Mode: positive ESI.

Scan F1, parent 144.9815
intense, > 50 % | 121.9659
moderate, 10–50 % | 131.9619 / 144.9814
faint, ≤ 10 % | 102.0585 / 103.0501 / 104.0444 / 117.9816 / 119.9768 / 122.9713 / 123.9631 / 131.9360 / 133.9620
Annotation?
Likely inorganic or metal-containing ion. Elutes at 542 s.

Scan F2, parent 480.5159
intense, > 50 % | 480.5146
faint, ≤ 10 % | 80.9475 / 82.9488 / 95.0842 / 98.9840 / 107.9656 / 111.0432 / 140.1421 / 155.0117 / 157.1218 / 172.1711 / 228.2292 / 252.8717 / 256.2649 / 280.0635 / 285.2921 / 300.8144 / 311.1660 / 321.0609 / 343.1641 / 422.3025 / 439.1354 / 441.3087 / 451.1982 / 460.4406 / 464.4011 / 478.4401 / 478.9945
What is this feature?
Tentative composition C32H66NO+. This scan alone may not settle the call. Elutes at 532 s.

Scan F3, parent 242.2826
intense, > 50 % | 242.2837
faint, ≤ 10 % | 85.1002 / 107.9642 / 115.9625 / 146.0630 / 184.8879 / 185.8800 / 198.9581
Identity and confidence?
Tentative composition C16H36N+. This scan alone may not settle the call. Elutes at 537 s.

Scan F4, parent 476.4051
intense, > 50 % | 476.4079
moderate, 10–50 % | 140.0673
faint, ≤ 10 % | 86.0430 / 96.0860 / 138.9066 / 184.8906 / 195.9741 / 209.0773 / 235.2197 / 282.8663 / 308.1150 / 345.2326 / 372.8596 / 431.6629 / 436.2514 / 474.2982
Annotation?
Tentative composition C28H55NNaO3+. This ion alone may not settle the call. Elutes at 495 s.

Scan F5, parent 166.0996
intense, > 50 % | 124.0861 [C6H10N3+ (C2H2O lost)] / 166.0975 [C8H12N3O+ (precursor)]
moderate, 10–50 % | 83.0588 / 125.0756
faint, ≤ 10 % | 120.0762 / 138.0909 / 148.0858 [C8H10N3+ (H2O lost)] / 150.0983 / 160.9886
Identity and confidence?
Likely formula C8H11N3O ([M+H]+, ion C8H12N3O+). Elutes at 539 s.
Structure candidates for C8H11N3O [M+H]+, most likely first: N-(2,4-diaminophenyl)acetamide, CC(=O)Nc1ccc(N)cc1N (0.06); CC(=O)Nc1ccc(C)c(N)n1 (in silico) (0.05); CC(=O)Nc1nc(N)ccc1C (in silico) (0.04); CC(=O)Nc1cc(C)cc(N)n1 (in silico) (0.04); something else (0.81)

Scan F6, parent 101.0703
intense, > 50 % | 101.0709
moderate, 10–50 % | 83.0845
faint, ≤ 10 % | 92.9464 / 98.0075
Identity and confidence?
Tentative composition C4H9N2O+. This scan alone may not settle the call. Elutes at 508 s.

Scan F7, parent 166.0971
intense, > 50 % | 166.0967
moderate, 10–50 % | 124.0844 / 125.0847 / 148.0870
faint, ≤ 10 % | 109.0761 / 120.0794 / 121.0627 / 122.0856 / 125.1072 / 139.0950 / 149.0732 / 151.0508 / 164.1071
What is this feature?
Likely formula C8H11N3O ([M+H]+, ion C8H12N3O+). Elutes at 486 s.

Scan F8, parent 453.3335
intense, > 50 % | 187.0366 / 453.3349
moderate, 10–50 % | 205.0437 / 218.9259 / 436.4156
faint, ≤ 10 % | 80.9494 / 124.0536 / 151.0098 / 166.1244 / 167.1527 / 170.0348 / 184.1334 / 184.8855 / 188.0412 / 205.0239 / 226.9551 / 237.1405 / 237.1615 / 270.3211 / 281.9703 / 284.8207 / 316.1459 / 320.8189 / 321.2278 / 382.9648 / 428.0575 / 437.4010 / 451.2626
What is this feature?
Tentative composition C30H45O3+. This scan alone may not settle the call. Some main peaks are unassigned, so the spectrum may be mixed. Elutes at 543 s.

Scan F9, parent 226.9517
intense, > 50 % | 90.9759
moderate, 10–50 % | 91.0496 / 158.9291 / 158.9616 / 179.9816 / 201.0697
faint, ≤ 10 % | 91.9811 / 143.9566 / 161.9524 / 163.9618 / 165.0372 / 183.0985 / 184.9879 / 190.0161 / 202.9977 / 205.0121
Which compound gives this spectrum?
Likely inorganic or metal-containing ion. Elutes at 540 s.

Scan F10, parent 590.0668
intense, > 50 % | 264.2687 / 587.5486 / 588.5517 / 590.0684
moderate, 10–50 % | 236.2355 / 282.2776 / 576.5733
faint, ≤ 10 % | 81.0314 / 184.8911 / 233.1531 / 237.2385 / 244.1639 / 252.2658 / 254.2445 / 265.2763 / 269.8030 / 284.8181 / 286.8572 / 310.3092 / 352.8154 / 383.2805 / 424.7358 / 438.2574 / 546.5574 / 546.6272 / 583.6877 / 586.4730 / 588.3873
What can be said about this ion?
Likely inorganic or metal-containing ion. This scan alone may not settle the call. Elutes at 529 s.

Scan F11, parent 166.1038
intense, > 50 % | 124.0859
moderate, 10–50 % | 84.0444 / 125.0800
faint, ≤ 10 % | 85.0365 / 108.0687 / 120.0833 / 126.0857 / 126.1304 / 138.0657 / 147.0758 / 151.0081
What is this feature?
Unassigned. Elutes at 498 s.

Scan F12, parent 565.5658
intense, > 50 % | 282.2791 [C18H36NO+] / 310.3099 [C20H40NO+] / 565.5656 [C36H73N2O2+ (precursor)]
moderate, 10–50 % | 264.2651 / 281.2977 / 299.2966 [C19H39O2+] / 309.3262 [C20H41N2+] / 311.3165 / 327.3359 [C20H43N2O+] / 563.3815
faint, ≤ 10 % | 90.9770 / 107.0755 / 157.0773 / 184.8851 / 190.0259 / 194.1872 / 204.1587 / 283.2267 / 283.2772 / 299.0161 / 316.2561 / 326.8858 / 337.1054 / 352.8051 / 353.8180 / 396.9518 / 473.3929 / 507.7343
What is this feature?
Tentative composition C36H73N2O2+. Elutes at 528 s.
Structure candidates for C36H72N2O2 [M+H]+, most likely first: N-[2-(hexadecanoylamino)ethyl]octadecanamide, CCCCCCCCCCCCCCCCCC(=O)NCCNC(=O)CCCCCCCCCCCCCCC (0.20); N-[4-(hexadecanoylamino)butyl]hexadecanamide, CCCCCCCCCCCCCCCC(=O)NCCCCNC(=O)CCCCCCCCCCCCCCC (0.16); something else (0.64)

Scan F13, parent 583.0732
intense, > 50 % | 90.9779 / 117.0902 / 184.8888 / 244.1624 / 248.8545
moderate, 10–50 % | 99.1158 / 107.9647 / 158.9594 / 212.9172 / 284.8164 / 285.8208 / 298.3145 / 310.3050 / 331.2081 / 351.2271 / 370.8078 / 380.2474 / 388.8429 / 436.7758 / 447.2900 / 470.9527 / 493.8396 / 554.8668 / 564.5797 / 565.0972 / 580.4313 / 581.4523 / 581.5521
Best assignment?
Likely inorganic or metal-containing ion. This scan alone may not settle the call. Elutes at 532 s.

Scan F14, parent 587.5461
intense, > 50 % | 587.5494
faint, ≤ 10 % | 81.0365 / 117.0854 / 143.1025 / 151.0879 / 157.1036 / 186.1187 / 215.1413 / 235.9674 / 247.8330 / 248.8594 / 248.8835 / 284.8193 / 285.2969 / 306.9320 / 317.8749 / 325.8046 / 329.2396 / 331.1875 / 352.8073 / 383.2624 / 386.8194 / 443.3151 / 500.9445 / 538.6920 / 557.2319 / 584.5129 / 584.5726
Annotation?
Tentative composition C36H72N2NaO2+. This ion alone may not settle the call. Elutes at 526 s.

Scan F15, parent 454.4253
intense, > 50 % | 436.4160 [C28H54NO2+ (H2O lost)] / 454.4266 [C28H56NO3+ (precursor)]
moderate, 10–50 % | 138.1274 [C9H16N+] / 184.1350 / 270.3160 [C18H40N+] / 437.4208
faint, ≤ 10 % | 79.0535 / 85.1010 / 92.0564 / 119.0830 / 121.1013 [C9H13+] / 127.1426 / 138.0939 / 162.9924 / 166.1202 / 184.8913 / 185.1346 / 226.2111 / 268.2997 / 269.2988 / 271.3181 / 272.3224 / 408.4150 / 409.4220 / 410.4460 / 436.3141 / 437.3454 / 438.4210
What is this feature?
Tentatively 10-(octadecylamino)-10-oxodecanoic acid, CCCCCCCCCCCCCCCCCCNC(=O)CCCCCCCCC(=O)O or a related isomer (C28H55NO3, [M+H]+). Likely class: Fatty Acyls. Elutes at 495 s.
Structure candidates for C28H55NO3 [M+H]+, most likely first: 10-(octadecylamino)-10-oxodecanoic acid, CCCCCCCCCCCCCCCCCCNC(=O)CCCCCCCCC(=O)O (0.66); something else (0.34)

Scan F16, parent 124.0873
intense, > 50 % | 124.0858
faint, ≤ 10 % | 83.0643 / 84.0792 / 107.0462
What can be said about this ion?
Tentative composition C6H10N3+. This scan alone may not settle the call. Elutes at 488 s.

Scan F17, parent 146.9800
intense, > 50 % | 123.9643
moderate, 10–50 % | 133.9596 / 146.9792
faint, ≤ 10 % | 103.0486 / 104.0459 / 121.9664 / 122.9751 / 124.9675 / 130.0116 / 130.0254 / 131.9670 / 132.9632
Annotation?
Likely inorganic or metal-containing ion. Elutes at 523 s.

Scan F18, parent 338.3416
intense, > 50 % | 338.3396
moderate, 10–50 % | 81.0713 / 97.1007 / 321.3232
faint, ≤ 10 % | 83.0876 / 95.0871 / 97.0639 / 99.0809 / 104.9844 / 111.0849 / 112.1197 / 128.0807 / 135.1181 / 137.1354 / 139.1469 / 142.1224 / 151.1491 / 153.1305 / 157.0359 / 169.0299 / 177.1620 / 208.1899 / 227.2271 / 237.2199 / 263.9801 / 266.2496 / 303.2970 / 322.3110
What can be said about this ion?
Tentative composition C22H44NO+. Elutes at 497 s.

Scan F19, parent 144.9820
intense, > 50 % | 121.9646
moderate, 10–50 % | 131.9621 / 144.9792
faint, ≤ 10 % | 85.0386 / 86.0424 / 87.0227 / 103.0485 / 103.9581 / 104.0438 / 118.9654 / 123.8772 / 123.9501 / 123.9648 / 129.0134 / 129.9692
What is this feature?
Tentative composition C5H2N2NaS+. This spectrum alone may not be enough to confirm it. Some main peaks are unassigned, so the spectrum may be mixed. Elutes at 515 s.

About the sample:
Acquired on: impact
This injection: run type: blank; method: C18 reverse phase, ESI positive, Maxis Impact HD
Title: Malawi Legume Study
Tags: Stool, metabolomics
Accession: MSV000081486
